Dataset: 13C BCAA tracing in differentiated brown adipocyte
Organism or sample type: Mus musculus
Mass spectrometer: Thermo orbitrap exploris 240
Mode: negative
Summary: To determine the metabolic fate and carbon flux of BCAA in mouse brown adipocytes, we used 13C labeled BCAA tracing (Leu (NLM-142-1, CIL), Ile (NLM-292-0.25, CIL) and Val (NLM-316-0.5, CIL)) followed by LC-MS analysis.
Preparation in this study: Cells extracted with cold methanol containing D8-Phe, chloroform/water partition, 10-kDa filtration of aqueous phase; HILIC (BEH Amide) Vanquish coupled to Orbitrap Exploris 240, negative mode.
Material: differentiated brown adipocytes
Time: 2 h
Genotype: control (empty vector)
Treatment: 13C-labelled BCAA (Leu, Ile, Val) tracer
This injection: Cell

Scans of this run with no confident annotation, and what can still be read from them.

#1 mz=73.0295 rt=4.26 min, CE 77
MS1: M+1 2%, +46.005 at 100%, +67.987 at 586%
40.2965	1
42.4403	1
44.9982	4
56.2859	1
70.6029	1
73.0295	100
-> The ion is C3H5O2-. This scan alone may not settle the call.

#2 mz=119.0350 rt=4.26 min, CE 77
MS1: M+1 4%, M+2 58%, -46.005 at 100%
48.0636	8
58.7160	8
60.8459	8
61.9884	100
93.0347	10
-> The ion is C4H7O4-. Much of the strong signal is not assigned to this ion.

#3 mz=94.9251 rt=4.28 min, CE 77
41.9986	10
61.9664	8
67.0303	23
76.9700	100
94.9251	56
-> Reads as inorganic or metal-containing ion. This scan alone may not settle the call. (p = 0.78) The spectrum may be mixed.

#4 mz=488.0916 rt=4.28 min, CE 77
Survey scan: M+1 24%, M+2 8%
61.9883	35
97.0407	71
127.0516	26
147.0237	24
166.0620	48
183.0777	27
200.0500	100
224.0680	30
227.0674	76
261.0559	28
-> By mass alone: 127.0516 C5H7N2O2-, 97.0407 C4H5N2O-. Candidate ion formulas, none certain: C17H22N5O8S2-, score 0.22.

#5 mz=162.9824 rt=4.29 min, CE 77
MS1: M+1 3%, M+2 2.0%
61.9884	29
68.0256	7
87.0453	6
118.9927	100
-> Ion formula probably C3F5O2-. (p = 0.87).
Fragment ions: 118.9927: C2F5- loss of CO2

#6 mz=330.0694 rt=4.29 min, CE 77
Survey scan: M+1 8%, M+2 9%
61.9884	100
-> No confident match or formula.

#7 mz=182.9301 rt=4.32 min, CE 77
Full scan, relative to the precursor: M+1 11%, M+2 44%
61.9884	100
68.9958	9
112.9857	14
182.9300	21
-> Reads as inorganic or metal-containing ion. (p = 0.80)

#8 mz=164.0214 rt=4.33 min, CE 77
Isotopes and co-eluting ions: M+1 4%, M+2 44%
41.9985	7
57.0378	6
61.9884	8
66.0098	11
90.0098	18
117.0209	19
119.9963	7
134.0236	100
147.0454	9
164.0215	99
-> The ion is C5H2N5O2-.
